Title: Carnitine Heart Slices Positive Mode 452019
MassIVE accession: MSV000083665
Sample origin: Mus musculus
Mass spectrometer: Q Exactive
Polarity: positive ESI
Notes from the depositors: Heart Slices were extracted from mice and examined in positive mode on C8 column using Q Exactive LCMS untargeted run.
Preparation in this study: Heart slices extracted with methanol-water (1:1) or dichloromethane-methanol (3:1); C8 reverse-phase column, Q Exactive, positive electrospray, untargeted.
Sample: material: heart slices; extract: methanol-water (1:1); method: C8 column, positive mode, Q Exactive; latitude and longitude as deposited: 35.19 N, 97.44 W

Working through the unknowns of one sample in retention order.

{"SpectrumId": 1, "PrecMz": 171.1490, "Z": "1+", "RtS": 253, "mz_values": [171.1490, 89.0713, 72.0450, 93.0577, 92.0498, 83.0860, 124.0869, 98.0716, 55.0549, 59.0611, 111.0920, 131.0862, 83.0609, 56.0502, 84.0448, 72.0813, 117.0699, 113.1074, 95.0858, 69.0705, 70.0657, 97.0761, 126.1025, 84.0811, 81.0702, 65.0392, 153.0696, 154.1334], "intensity_values": [100, 81, 81, 64, 51, 24, 20, 19, 19, 15, 13, 9, 8, 8, 7, 7, 7, 7, 6, 6, 6, 6, 6, 5, 5, 5, 5, 5], "annotation": ["C9H19N2O+ (precursor)", "C3H9N2O+ (C6H10 lost)", "C3H6NO+ (C6H13N lost)", "C6H7N+•", "C6H6N+ (C3H13NO lost)", "C6H11+ (C3H8N2O lost)", "", "", "C4H7+", "C2H7N2+", "C6H11N2+ (C3H8O lost)", "", "C4H7N2+ (C5H12O lost)", "C3H6N+", "C4H6NO+ (C5H13N lost)", "C4H10N+ (C5H9NO lost)", "", "C6H13N2+ (C3H6O lost)", "C7H11+ (C2H8N2O lost)", "C5H9+", "C4H8N+", "C5H9N2+ (C4H10O lost)", "", "C5H10N+ (C4H9NO lost)", "C6H9+ (C3H10N2O lost)", "C5H5+", "", ""]}
C9H19N2O+; most likely C9H18N2O as [M+H]+. No structure assigned. Estimated probability 0.87.
Structure candidates for C9H18N2O [M+H]+, most likely first: 35% 3-Cyclohexyl-1,1-dimethylurea, CN(C)C(=O)NC1CCCCC1 | 65% other

{"SpectrumId": 2, "PrecMz": 592.5653, "Z": "1+", "RtS": 254, "mz_values": [262.2525, 82.0655, 263.2557, 67.0549, 81.0704, 574.5538, 95.0857, 184.0735, 280.2627, 93.0702, 250.2522, 79.0548, 55.0550, 57.0705, 96.0811, 109.1014, 69.0705, 56.0503, 83.0861, 85.1016, 264.2689, 71.0860, 91.0546], "intensity_values": [100, 22, 13, 12, 11, 11, 9, 9, 8, 8, 8, 7, 7, 7, 4, 4, 3, 3, 3, 3, 2, 2, 2], "annotation": ["C18H32N+", "C5H8N+", "", "C5H7+", "C6H9+", "", "C7H11+", "", "", "C7H9+", "", "C6H7+", "C4H7+", "C4H9+", "", "", "", "", "", "", "", "", ""]}
Tentatively the lipid Cer 38:2;O2 (C38H73NO3, [M+H]+). Estimated probability 0.65.

{"SpectrumId": 3, "PrecMz": 167.0926, "Z": "1+", "RtS": 255, "mz_values": [125.0822, 124.0870, 83.0608, 122.0714, 109.0761, 111.0919, 165.1135, 150.1024, 56.0502, 107.0606, 59.0611, 167.0927, 97.0763, 70.0657, 81.0453, 148.0865, 85.0765, 126.1026, 98.0716, 84.0812, 126.0662, 82.0657, 126.0860, 95.0607, 68.0500, 84.0448, 123.0915, 93.0704], "intensity_values": [100, 77, 16, 12, 11, 11, 10, 9, 9, 9, 8, 8, 8, 7, 6, 6, 5, 5, 5, 5, 5, 5, 5, 5, 4, 4, 4, 4], "annotation": ["C5H9N4+ (C2H2O lost)", "C6H10N3+ (HNCO lost)", "C4H7N2+ (C3H4N2O lost)", "C6H8N3+ (CH3NO lost)", "C6H9N2+ (CH2N2O lost)", "C6H11N2+ (CN2O lost)", "", "", "C3H6N+", "C6H7N2+ (CH4N2O lost)", "C2H7N2+", "C7H11N4O+ (precursor)", "C5H9N2+ (C2H2N2O lost)", "C4H8N+ (C3H3N3O lost)", "C4H5N2+ (C3H6N2O lost)", "", "C4H9N2+ (C3H2N2O lost)", "", "C4H8N3+ (C3H3NO lost)", "C5H10N+ (C2HN3O lost)", "C5H8N3O+ (C2H3N lost)", "C5H8N+ (C2H3N3O lost)", "", "C5H7N2+ (C2H4N2O lost)", "C4H6N+ (C3H5N3O lost)", "C4H6NO+ (C3H5N3 lost)", "", ""]}
C7H11N4O+; most likely C7H10N4O as [M+H]+. No structure assigned. Estimated probability 0.70.

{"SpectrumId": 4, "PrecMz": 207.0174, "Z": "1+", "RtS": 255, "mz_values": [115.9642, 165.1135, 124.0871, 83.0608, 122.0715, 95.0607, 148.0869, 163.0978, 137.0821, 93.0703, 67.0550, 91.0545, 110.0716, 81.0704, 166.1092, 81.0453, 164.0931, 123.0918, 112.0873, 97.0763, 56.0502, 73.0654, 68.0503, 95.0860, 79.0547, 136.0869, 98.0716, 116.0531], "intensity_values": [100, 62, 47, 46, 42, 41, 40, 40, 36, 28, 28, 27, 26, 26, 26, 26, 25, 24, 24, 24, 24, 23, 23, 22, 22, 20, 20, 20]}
Low-mass fragments fit 95.0607 C5H7N2+, 83.0608 C4H7N2+, 81.0453 C4H5N2+, 68.0503 C4H6N+, 56.0502 C3H6N+. Formula: undetermined. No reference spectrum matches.

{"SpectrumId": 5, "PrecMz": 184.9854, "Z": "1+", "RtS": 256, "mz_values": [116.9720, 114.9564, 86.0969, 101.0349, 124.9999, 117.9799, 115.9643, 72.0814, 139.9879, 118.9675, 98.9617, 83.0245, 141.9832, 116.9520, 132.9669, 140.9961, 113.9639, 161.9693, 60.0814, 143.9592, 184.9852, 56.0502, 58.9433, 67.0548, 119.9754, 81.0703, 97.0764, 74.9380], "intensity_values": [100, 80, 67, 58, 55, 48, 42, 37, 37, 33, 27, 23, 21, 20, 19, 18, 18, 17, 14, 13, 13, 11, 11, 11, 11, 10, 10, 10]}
Reads as inorganic or metal-containing ion. This scan alone may not settle the call. Estimated probability 0.78.

{"SpectrumId": 6, "PrecMz": 156.0766, "Z": "1+", "RtS": 256, "mz_values": [114.1028, 112.0873, 72.0814, 110.0715, 70.0657, 98.0478, 69.0453, 139.0742, 97.0763, 111.0919, 98.0716, 154.0974, 67.0549, 69.0705, 55.0550, 95.0859, 115.9644, 85.0766, 95.0607, 72.0449, 83.0608, 138.1023, 97.0653, 56.0502, 71.0610, 113.0709, 58.0658, 113.1074], "intensity_values": [100, 86, 76, 69, 63, 62, 51, 51, 50, 47, 38, 38, 33, 32, 32, 32, 32, 31, 30, 29, 29, 27, 27, 26, 26, 25, 23, 23], "annotation": ["", "C5H10N3+ (CO2 lost)", "C4H10N+ (C2N2O2 lost)", "C5H8N3+ (CH2O2 lost)", "C4H8N+ (C2H2N2O2 lost)", "", "C3H5N2+ (C3H5NO2 lost)", "C6H9N3O+•", "C5H9N2+ (CHNO2 lost)", "", "C4H8N3+ (C2H2O2 lost)", "", "C5H7+ (CH3N3O2 lost)", "C5H9+ (CHN3O2 lost)", "C4H7+", "", "", "C4H9N2+ (C2HNO2 lost)", "C5H7N2+ (CH3NO2 lost)", "C3H6NO+ (C3H4N2O lost)", "C4H7N2+ (C2H3NO2 lost)", "", "", "C3H6N+", "C3H7N2+ (C3H3NO2 lost)", "C5H9N2O+ (HNCO lost)", "C3H8N+ (C3H2N2O2 lost)", ""]}
Ion formula C6H10N3O2+; adduct and structure open. Estimated probability 0.93.

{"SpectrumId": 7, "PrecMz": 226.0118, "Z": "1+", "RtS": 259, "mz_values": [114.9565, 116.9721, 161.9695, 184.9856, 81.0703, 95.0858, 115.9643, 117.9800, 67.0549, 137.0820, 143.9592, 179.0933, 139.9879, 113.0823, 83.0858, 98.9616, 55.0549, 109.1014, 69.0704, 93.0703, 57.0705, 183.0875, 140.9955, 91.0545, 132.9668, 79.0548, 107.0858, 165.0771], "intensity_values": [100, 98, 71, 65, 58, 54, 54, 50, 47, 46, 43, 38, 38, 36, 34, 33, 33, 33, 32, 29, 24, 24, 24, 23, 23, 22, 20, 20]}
Reads as inorganic or metal-containing ion. This scan alone may not settle the call. Estimated probability 0.78.

{"SpectrumId": 8, "PrecMz": 194.1400, "Z": "1+", "RtS": 261, "mz_values": [136.0869, 135.0442, 194.1399, 110.0717, 111.0918, 112.0873, 81.0704, 151.0976, 70.0657, 83.0608, 109.0761, 153.1133, 124.0871, 93.0704, 58.0658, 95.0608, 67.0549, 79.0548, 152.1181, 56.0502, 97.0764, 95.0859, 91.0545, 81.0341, 109.0652, 68.0501, 59.0611, 150.1022], "intensity_values": [100, 88, 77, 72, 69, 67, 63, 55, 51, 48, 47, 47, 43, 43, 42, 42, 42, 41, 41, 41, 39, 38, 36, 33, 32, 31, 31, 30], "annotation": ["C7H10N3+ (C2H6N2 lost)", "", "C9H16N5+ (precursor)", "C5H8N3+ (C4H8N2 lost)", "C6H11N2+ (C3H5N3 lost)", "C5H10N3+ (C4H6N2 lost)", "C6H9+", "C7H11N4+ (C2H5N lost)", "C4H8N+", "C4H7N2+", "C6H9N2+ (C3H7N3 lost)", "C7H13N4+ (C2H3N lost)", "C6H10N3+ (C3H6N2 lost)", "", "C3H8N+", "C5H7N2+ (C4H9N3 lost)", "C5H7+", "C6H7+", "C8H14N3+ (CH2N2 lost)", "C3H6N+", "C5H9N2+ (C4H7N3 lost)", "", "", "", "", "C4H6N+", "C2H7N2+", "C8H12N3+ (CH4N2 lost)"]}
Best ion formula, uncertain: C9H16N5+. Estimated probability 0.57.

{"SpectrumId": 9, "PrecMz": 776.5566, "Z": "1+", "RtS": 262, "mz_values": [184.0733, 385.2732, 91.0546, 86.0969, 67.0549, 79.0548, 392.2917, 81.0704, 124.9999, 93.0703, 386.2764, 95.0859, 105.0702, 185.0770, 55.0550, 107.0858, 119.0856, 117.0701, 387.2865, 294.3150, 69.0705, 131.0855, 60.0815, 121.1013, 133.1010, 57.0706, 98.9845, 57.0343], "intensity_values": [100, 76, 36, 32, 31, 29, 25, 24, 24, 23, 22, 17, 16, 12, 10, 9, 9, 9, 9, 9, 9, 8, 7, 6, 5, 5, 5, 5], "annotation": ["C5H15NO4P+", "", "C7H7+", "C5H12N+", "C5H7+", "C6H7+", "C20H43NO4P+", "C6H9+", "C2H6O4P+", "C7H9+", "", "C7H11+", "C8H9+", "", "C4H7+", "C8H11+", "C9H11+", "C9H9+", "", "C20H40N+", "C5H9+", "C10H11+", "C3H10N+", "C9H13+", "C10H13+", "C4H9+", "H4O4P+", "C3H5O+"]}
Best ion formula, uncertain: C45H79NO7P+. Class: Glycerophospholipids. Estimated probability 0.85.

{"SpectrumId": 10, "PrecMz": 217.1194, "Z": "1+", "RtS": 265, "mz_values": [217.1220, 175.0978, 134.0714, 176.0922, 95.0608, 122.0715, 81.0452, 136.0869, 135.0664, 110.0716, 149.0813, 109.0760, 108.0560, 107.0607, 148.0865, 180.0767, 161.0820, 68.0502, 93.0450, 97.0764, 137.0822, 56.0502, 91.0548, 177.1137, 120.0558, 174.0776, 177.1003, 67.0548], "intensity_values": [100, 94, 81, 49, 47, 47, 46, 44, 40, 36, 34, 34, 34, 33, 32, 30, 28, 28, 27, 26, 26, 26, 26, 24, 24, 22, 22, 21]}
Low-mass fragments fit 136.0869 C7H10N3+, 134.0714 C7H8N3+, 122.0715 C6H8N3+, 120.0558 C6H6N3+, 110.0716 C5H8N3+, 109.0760 C6H9N2+, 108.0560 C5H6N3+, 97.0764 C5H9N2+, 95.0608 C5H7N2+, 91.0548 C7H7+, 81.0452 C4H5N2+, 68.0502 C4H6N+, 67.0548 C5H7+, 56.0502 C3H6N+. Possible markers: 110.0716 (histidine immonium), 91.0548 (benzyl or tropylium). Formula: undetermined. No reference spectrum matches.

{"SpectrumId": 11, "PrecMz": 231.1348, "Z": "1+", "RtS": 269, "mz_values": [148.0867, 231.1378, 190.1088, 149.0822, 124.0870, 110.0713, 229.1411, 122.0716, 189.1143, 67.0550, 79.0548, 91.0543, 56.0502, 107.0605, 95.0606, 58.0658, 93.0702, 213.1634, 229.1192, 136.0867, 81.0702, 188.0931, 81.0450, 147.0665, 108.0558, 95.0859, 112.0872, 68.0500], "intensity_values": [100, 100, 49, 49, 43, 42, 42, 41, 37, 37, 37, 35, 34, 32, 31, 31, 31, 31, 30, 30, 28, 28, 27, 27, 26, 26, 25, 25], "annotation": ["C8H10N3+ (C3H5N3 lost)", "C11H15N6+ (precursor)", "C9H12N5+ (C2H3N lost)", "C7H9N4+ (C4H6N2 lost)", "C6H10N3+", "C5H8N3+", "", "C6H8N3+", "C10H13N4+ (CH2N2 lost)", "C5H7+", "C6H7+", "C7H7+", "C3H6N+", "C6H7N2+", "C5H7N2+", "C3H8N+", "C7H9+", "", "", "C7H10N3+ (C4H5N3 lost)", "C6H9+", "C9H10N5+ (C2H5N lost)", "C4H5N2+", "C7H7N4+ (C4H8N2 lost)", "C5H6N3+", "C7H11+", "C5H10N3+", "C4H6N+"]}
Best ion formula, uncertain: C11H15N6+. This ion alone may not settle the call. Estimated probability 0.89.

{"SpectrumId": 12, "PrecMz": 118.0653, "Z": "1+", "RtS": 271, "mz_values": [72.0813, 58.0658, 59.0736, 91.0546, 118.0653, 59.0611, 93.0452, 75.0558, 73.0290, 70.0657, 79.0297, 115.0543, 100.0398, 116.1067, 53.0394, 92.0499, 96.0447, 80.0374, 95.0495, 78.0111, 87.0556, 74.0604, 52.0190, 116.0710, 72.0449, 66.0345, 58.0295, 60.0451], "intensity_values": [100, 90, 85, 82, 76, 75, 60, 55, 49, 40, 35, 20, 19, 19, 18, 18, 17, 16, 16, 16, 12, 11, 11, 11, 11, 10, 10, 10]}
Ion formula C8H8N+; adduct and structure open. This scan alone may not settle the call.

{"SpectrumId": 13, "PrecMz": 200.0930, "Z": "1+", "RtS": 272, "mz_values": [161.0821, 200.0928, 120.0558, 160.0745, 91.0546, 74.0969, 159.0666, 118.0401, 66.0345, 93.0450, 133.0636, 134.0714, 132.0558, 79.0296, 179.0927, 173.0822, 81.0704, 81.0452, 69.0705, 100.0763, 162.0899, 121.0640, 70.0657, 93.0702, 68.0501, 55.0549, 85.0764, 136.0504], "intensity_values": [100, 45, 36, 35, 32, 30, 26, 25, 24, 16, 12, 11, 11, 10, 10, 10, 10, 9, 9, 8, 8, 8, 8, 7, 7, 7, 7, 6], "annotation": ["C8H9N4+ (C2HN lost)", "C10H10N5+ (precursor)", "C6H6N3+ (C4H4N2 lost)", "C8H8N4+•", "C7H7+", "", "C8H7N4+ (C2H3N lost)", "C6H4N3+ (C4H6N2 lost)", "C4H4N+", "C5H5N2+", "C7H7N3+•", "C7H8N3+ (C3H2N2 lost)", "C7H6N3+ (C3H4N2 lost)", "C4H3N2+", "", "C9H9N4+ (HCN lost)", "", "C4H5N2+", "", "", "", "", "", "", "C4H6N+", "C4H7+", "", ""]}
Best ion formula, uncertain: C10H10N5+. This spectrum alone may not be enough to confirm it. Estimated probability 0.69.

{"SpectrumId": 14, "PrecMz": 154.0974, "Z": "1+", "RtS": 272, "mz_values": [112.0872, 110.0715, 111.0918, 70.0657, 83.0496, 95.0607, 136.0869, 85.0765, 111.0801, 154.0975, 114.1028, 68.0501, 71.0609, 83.0608, 72.0814, 97.0763, 109.0762, 69.0453, 55.0550, 72.0450, 67.0548, 79.0548, 93.0702, 152.1180, 89.0024, 112.0181, 97.0652, 56.0502], "intensity_values": [100, 48, 37, 37, 34, 32, 29, 21, 20, 17, 17, 17, 15, 15, 15, 14, 13, 13, 12, 12, 12, 11, 11, 11, 10, 10, 10, 9], "annotation": ["C5H10N3+ (C2H2O lost)", "C5H8N3+ (C2H4O lost)", "C6H11N2+ (HNCO lost)", "C4H8N+ (C3H4N2O lost)", "C5H7O+ (C2H5N3 lost)", "C5H7N2+ (C2H5NO lost)", "C7H10N3+ (H2O lost)", "C4H9N2+ (C3H3NO lost)", "", "C7H12N3O+ (precursor)", "", "C4H6N+ (C3H6N2O lost)", "C3H7N2+ (C4H5NO lost)", "C4H7N2+ (C3H5NO lost)", "C4H10N+ (C3H2N2O lost)", "C5H9N2+ (C2H3NO lost)", "C6H9N2+ (CH3NO lost)", "C3H5N2+ (C4H7NO lost)", "C4H7+ (C3H5N3O lost)", "C3H6NO+ (C4H6N2 lost)", "C5H7+ (C2H5N3O lost)", "C6H7+ (CH5N3O lost)", "", "", "", "", "", "C3H6N+ (C4H6N2O lost)"]}
[M+H]+ of C7H11N3O; best candidate, uncertain: N-Acetylhistamine, CC(=O)NCCc1c[nH]cn1. Estimated probability 0.58.
Structure candidates for C7H11N3O [M+H]+, most likely first: 58% N-Acetylhistamine, CC(=O)NCCc1c[nH]cn1 | 42% other

{"SpectrumId": 15, "PrecMz": 171.1490, "Z": "1+", "RtS": 275, "mz_values": [171.1490, 72.0450, 89.0714, 93.0577, 92.0499, 124.0870, 83.0860, 98.0716, 55.0549, 59.0611, 111.0918, 56.0502, 83.0608, 113.1075, 84.0447, 131.0854, 69.0705, 126.1027, 70.0658, 72.0813, 97.0763, 81.0703, 132.0559, 125.0713, 95.0859, 67.0548, 117.0700, 154.1340], "intensity_values": [100, 92, 83, 64, 48, 27, 25, 23, 20, 18, 14, 11, 11, 9, 9, 9, 8, 8, 7, 7, 7, 7, 6, 6, 6, 6, 6, 5], "annotation": ["C9H19N2O+ (precursor)", "C3H6NO+ (C6H13N lost)", "C3H9N2O+ (C6H10 lost)", "C6H7N+•", "C6H6N+ (C3H13NO lost)", "", "C6H11+ (C3H8N2O lost)", "", "C4H7+", "C2H7N2+", "C6H11N2+ (C3H8O lost)", "C3H6N+", "C4H7N2+ (C5H12O lost)", "C6H13N2+ (C3H6O lost)", "C4H6NO+ (C5H13N lost)", "", "C5H9+", "", "C4H8N+", "C4H10N+ (C5H9NO lost)", "C5H9N2+ (C4H10O lost)", "C6H9+ (C3H10N2O lost)", "", "", "C7H11+ (C2H8N2O lost)", "C5H7+", "", ""]}
C9H19N2O+; most likely C9H18N2O as [M+H]+. No structure assigned. Estimated probability 0.86.
Structure candidates for C9H18N2O [M+H]+, most likely first: 34% 3-Cyclohexyl-1,1-dimethylurea, CN(C)C(=O)NC1CCCCC1 | 66% other
